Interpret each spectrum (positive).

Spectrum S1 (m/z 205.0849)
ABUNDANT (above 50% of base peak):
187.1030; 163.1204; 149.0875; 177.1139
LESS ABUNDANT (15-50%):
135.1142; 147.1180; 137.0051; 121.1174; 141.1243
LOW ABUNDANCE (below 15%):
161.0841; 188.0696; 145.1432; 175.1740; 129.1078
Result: Tentative composition C12H13O3+. This scan alone may not settle the call. Some main peaks are unassigned, so the spectrum may be mixed. Elutes at 356 s.

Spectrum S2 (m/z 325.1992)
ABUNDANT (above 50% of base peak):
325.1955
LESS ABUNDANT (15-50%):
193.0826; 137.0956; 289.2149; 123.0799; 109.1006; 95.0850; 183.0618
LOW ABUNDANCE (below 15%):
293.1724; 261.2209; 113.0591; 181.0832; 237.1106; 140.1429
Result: Low-mass fragments fit 140.1429 C9H18N+, 137.0956 C9H13O+, 123.0799 C8H11O+, 113.0591 C6H9O2+, 109.1006 C8H13+, 95.0850 C7H11+. No formula scored well. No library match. Elutes at 340 s.

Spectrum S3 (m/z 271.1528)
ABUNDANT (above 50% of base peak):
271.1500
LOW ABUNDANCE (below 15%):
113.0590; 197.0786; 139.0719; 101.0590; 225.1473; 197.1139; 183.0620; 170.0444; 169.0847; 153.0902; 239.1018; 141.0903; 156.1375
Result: Precursor loses CH2O2 to 225.1473. Low-mass fragments fit 141.0903 C8H13O2+. No formula scored well. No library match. Elutes at 293 s.

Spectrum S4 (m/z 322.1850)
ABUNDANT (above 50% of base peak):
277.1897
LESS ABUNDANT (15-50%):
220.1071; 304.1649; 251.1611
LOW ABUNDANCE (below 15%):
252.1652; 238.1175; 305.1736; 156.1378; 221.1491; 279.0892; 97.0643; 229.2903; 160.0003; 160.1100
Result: No formula scored well. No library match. Elutes at 327 s.

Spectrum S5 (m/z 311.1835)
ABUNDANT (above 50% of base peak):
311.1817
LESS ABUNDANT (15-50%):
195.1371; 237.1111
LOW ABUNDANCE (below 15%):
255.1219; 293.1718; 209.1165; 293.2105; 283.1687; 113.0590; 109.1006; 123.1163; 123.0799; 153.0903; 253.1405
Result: Precursor loses C4H8 to 255.1219. Low-mass fragments fit 123.1163 C9H15+, 123.0799 C8H11O+, 109.1006 C8H13+. No formula scored well. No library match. Elutes at 350 s.

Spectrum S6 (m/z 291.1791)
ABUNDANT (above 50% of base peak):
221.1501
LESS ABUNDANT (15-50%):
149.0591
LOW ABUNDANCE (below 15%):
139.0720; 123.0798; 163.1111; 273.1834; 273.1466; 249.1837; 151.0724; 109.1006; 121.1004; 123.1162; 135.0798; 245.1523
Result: Low-mass fragments fit 123.1162 C9H15+, 123.0798 C8H11O+, 109.1006 C8H13+. No formula scored well. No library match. Elutes at 362 s.

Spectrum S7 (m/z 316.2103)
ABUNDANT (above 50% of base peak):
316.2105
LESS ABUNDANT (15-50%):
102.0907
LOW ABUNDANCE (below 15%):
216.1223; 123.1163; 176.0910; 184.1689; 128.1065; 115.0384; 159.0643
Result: Tentatively COC(=O)CCC(=O)OCCN1C(C)(C)CC(O)CC1(C)C or a related isomer (C16H29NO5, [M+H]+). Class: Fatty Acyls. Elutes at 338 s.
Ranked candidates for C16H29NO5 [M+H]+: 0.44 COC(=O)CCC(=O)OCCN1C(C)(C)CC(O)CC1(C)C; 0.07 C=C(CC(=O)OC)OOCCN1C(C)(C)CC(O)CC1(C)C; 0.05 COC(=O)CCC(=O)OCCN1C(C)(C)CCC(O)C1(C)C; 0.44 something else
Peak formulas, by exact mass: 102.0907: C5H12NO+; 123.1163: C9H15+; 128.1065: C7H14NO+; 176.0910: C7H14NO4+; 184.1689: C11H22NO+; 216.1223: C10H18NO4+; 316.2105: C16H30NO5+ (precursor)

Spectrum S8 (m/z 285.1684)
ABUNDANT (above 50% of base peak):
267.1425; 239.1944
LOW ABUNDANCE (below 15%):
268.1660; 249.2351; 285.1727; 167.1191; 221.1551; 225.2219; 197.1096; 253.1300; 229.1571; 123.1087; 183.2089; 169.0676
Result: Tentative composition C15H25O5+. This scan alone may not settle the call. Some main peaks are unassigned, so the spectrum may be mixed. Elutes at 316 s.

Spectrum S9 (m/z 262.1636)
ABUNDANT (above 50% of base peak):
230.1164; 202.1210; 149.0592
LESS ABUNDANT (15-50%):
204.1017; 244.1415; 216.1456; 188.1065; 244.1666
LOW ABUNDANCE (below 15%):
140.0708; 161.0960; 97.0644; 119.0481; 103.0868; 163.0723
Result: Low-mass fragments fit 103.0868 C4H11N2O+, 97.0644 C6H9O+. No formula scored well. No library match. Elutes at 302 s.

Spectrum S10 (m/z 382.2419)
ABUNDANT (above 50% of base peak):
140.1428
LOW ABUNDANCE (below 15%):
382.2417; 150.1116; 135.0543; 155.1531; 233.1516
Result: Low-mass fragments fit 150.1116 C6H16NO3+, 140.1428 C9H18N+. Tentative formulas, best first: C17H36NO8+ (score 0.62, explains 73%). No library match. Elutes at 303 s.

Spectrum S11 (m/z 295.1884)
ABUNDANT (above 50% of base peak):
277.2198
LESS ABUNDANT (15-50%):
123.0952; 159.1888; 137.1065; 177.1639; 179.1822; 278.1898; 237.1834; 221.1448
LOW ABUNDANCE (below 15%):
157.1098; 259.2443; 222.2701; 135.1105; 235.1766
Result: The ion is C17H27O4+. This scan alone may not settle the call. Some main peaks are unassigned, so the spectrum may be mixed. Elutes at 309 s.

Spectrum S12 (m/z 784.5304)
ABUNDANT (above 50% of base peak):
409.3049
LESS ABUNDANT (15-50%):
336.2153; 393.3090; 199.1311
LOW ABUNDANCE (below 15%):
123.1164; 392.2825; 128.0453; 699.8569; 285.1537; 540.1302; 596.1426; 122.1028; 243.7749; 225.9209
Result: Tentative composition C39H79NO12P+. Elutes at 366 s.
Peak formulas, by exact mass: 123.1164: C9H15+; 285.1537: C11H25O8+; 336.2153: C19H30NO4+; 409.3049: C21H46O5P+

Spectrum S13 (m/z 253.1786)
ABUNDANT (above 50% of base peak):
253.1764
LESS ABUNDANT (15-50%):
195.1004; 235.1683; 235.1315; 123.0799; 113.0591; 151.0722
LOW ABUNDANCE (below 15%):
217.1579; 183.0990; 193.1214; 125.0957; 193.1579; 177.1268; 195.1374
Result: Precursor loses H2O to 235.1683, 2 H2O to 217.1579, C2H4O2 to 193.1579. Low-mass fragments fit 125.0957 C8H13O+, 123.0799 C8H11O+, 113.0591 C6H9O2+. No formula scored well. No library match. Elutes at 325 s.

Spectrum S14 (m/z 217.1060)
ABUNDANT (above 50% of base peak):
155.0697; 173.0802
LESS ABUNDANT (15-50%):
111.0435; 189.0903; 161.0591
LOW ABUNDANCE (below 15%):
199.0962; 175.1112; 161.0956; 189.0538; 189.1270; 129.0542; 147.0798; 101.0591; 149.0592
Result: Tentative composition C10H17O5+. This spectrum alone may not be enough to confirm it. Elutes at 322 s.
Ranked candidates: 0.27 Lactone G (AA-DEG), O=C1CCCCC(=O)OCCOCCO1 as [M+H]+; 0.11 bis(2-hydroxyethyl) hexanedioate, O=C(CCCCC(=O)OCCO)OCCO as [M+H-H2O]+; 0.62 something else
Peak formulas, by exact mass: 101.0591: C5H9O2+; 111.0435: C6H7O2+; 129.0542: C6H9O3+ (loss of C4H8O2); 155.0697: C8H11O3+ (loss of C2H6O2); 173.0802: C8H13O4+ (loss of C2H4O); 199.0962: C10H15O4+ (loss of H2O)

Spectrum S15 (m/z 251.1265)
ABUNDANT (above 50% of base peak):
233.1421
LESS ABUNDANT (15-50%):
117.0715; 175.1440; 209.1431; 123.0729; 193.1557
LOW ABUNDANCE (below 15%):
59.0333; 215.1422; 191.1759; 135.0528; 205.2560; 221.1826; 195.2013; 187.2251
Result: The ion is C14H19O4+. This scan alone may not settle the call. Some main peaks are unassigned, so the spectrum may be mixed. Elutes at 299 s.

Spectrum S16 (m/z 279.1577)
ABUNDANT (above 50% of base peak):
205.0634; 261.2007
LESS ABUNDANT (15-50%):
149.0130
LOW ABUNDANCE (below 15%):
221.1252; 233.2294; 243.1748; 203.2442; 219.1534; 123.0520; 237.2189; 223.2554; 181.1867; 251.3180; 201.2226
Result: Tentative composition C16H23O4+. This scan alone may not settle the call. Some main peaks are unassigned, so the spectrum may be mixed. Elutes at 342 s.

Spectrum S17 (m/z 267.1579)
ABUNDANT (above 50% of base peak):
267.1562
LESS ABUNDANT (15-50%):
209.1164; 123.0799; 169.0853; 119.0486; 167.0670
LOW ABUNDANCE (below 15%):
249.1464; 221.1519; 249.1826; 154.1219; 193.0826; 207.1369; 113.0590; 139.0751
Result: Precursor loses CH2O2 to 221.1519, C2H4O2 to 207.1369. Low-mass fragments fit 123.0799 C8H11O+. No formula scored well. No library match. Elutes at 323 s.

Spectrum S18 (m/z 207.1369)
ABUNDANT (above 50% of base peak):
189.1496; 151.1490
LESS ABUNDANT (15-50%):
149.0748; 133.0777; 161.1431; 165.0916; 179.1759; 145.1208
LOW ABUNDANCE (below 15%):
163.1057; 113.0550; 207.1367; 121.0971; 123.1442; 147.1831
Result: The ion is C13H19O2+. This scan alone may not settle the call. Some main peaks are unassigned, so the spectrum may be mixed. Elutes at 336 s.

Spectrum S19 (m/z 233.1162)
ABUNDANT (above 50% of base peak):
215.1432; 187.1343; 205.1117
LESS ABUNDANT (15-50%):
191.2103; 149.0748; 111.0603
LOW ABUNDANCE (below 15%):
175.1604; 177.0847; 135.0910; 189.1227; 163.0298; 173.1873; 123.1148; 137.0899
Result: The ion is C14H17O3+. This scan alone may not settle the call. Some main peaks are unassigned, so the spectrum may be mixed. Elutes at 363 s.

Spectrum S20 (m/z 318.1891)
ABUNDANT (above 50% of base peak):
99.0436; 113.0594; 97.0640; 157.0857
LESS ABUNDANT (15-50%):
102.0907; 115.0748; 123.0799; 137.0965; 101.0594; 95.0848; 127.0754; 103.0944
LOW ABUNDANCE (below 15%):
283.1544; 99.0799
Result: Tentative formulas, best first: C15H28NO6+ (score 0.67, explains 71%). If right, neutral C15H27NO6, [M+H]+. Under C15H28NO6+: assigned ions: 157.0857 C8H13O3+, 137.0965 C9H13O+, 127.0754 C7H11O2+, 123.0799 C8H11O+, 115.0748 C6H11O2+, 113.0594 C6H9O2+, 102.0907 C5H12NO+, 101.0594 C5H9O2+, 99.0799 C6H11O+, 99.0436 C5H7O2+, 97.0640 C6H9O+, 95.0848 C7H11+. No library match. Elutes at 317 s.

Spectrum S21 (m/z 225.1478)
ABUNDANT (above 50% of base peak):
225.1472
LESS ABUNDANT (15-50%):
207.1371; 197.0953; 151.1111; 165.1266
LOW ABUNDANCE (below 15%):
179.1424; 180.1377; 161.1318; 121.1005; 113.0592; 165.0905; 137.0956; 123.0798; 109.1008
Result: Precursor loses H2O to 207.1371, CH2O2 to 179.1424, C2H4O2 to 165.1266, CH2O2 + H2O to 161.1318. Low-mass fragments fit 165.1266 C11H17O+, 161.1318 C12H17+, 151.1111 C10H15O+, 137.0956 C9H13O+, 123.0798 C8H11O+, 121.1005 C9H13+, 113.0592 C6H9O2+, 109.1008 C8H13+. No formula scored well. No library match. Elutes at 329 s.

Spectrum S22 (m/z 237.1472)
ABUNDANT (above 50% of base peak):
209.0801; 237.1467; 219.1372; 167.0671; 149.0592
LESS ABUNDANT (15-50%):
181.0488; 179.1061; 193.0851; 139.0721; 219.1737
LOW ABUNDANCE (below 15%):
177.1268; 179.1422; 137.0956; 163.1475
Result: Ion C14H21O3+, likely [M+H]+ of C14H20O3; structure open. Elutes at 318 s.
Peak formulas, by exact mass: 137.0956: C9H13O+; 149.0592: C9H9O2+ (loss of C5H12O); 163.1475: C12H19+ (loss of C2H2O3); 177.1268: C12H17O+ (loss of C2H4O2); 179.1061: C11H15O2+ (loss of C3H6O); 179.1422: C12H19O+ (loss of C2H2O2); 193.0851: C11H13O3+ (loss of C3H8); 219.1372: C14H19O2+ (loss of H2O); 237.1467: C14H21O3+ (precursor)

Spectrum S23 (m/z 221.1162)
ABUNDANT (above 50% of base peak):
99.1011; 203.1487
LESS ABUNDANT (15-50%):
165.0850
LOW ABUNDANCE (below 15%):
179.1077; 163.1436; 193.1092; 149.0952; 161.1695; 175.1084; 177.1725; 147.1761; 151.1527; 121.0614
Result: The ion is C13H17O3+. This scan alone may not settle the call. Some main peaks are unassigned, so the spectrum may be mixed. Elutes at 365 s.

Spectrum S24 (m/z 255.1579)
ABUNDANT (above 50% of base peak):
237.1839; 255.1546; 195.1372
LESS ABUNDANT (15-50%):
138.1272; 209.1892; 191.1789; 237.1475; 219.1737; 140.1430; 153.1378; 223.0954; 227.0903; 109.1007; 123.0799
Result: Precursor loses H2O to 237.1475, C2H4O2 to 195.1372, C6H10O4 to 109.1007. Low-mass fragments fit 153.1378 C9H17N2+, 138.1272 C9H16N+, 123.0799 C8H11O+, 109.1007 C8H13+. No formula scored well. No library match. Elutes at 360 s.

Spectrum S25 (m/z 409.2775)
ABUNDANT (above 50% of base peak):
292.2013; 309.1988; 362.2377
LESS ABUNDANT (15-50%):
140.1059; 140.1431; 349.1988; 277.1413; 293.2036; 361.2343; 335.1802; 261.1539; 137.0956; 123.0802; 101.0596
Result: Low-mass fragments fit 140.1431 C9H18N+, 137.0956 C9H13O+, 123.0802 C8H11O+, 101.0596 C5H9O2+. No formula scored well. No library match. Elutes at 346 s.

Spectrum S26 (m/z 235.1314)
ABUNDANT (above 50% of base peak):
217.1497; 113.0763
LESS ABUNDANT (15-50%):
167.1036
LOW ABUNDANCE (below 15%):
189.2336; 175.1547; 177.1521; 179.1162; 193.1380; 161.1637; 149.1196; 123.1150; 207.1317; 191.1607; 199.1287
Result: The ion is C14H19O3+. This scan alone may not settle the call. Some main peaks are unassigned, so the spectrum may be mixed. Elutes at 317 s.

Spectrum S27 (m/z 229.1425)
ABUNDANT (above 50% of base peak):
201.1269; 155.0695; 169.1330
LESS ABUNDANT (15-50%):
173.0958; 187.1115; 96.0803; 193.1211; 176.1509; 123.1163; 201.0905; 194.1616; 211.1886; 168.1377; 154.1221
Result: The ion is C12H21O4+. Another ion of the same compound would help confirm this. Elutes at 317 s.

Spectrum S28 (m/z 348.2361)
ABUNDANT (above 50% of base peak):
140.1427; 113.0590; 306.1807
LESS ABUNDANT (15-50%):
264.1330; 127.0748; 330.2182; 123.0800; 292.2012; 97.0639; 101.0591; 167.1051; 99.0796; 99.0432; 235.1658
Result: Low-mass fragments fit 140.1427 C9H18N+, 127.0748 C7H11O2+, 123.0800 C8H11O+. No formula scored well. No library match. Elutes at 327 s.

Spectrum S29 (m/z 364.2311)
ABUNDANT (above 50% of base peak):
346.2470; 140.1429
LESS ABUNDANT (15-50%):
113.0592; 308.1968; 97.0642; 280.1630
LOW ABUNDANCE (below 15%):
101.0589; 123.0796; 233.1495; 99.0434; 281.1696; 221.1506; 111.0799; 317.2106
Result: Low-mass fragments fit 140.1429 C9H18N+, 113.0592 C6H9O2+, 111.0799 C7H11O+, 97.0642 C6H9O+. No formula scored well. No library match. Elutes at 324 s.

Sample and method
Organism: Homo sapiens
Instrument: LTQ Orbitrap Velos
Study design: Primary human microvascular endothelial cells were infected with icMERS-CoV or mock-treated, and lipids were profiled over a 0 to 48 h time course. The design compares infected cells with time-matched mock controls to capture the host lipidome response.
Extract: MPLEx chloroform phase (lipids)
Method: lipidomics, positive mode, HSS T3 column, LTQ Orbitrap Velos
Time: 48 h
Treatment: mock infection
Material: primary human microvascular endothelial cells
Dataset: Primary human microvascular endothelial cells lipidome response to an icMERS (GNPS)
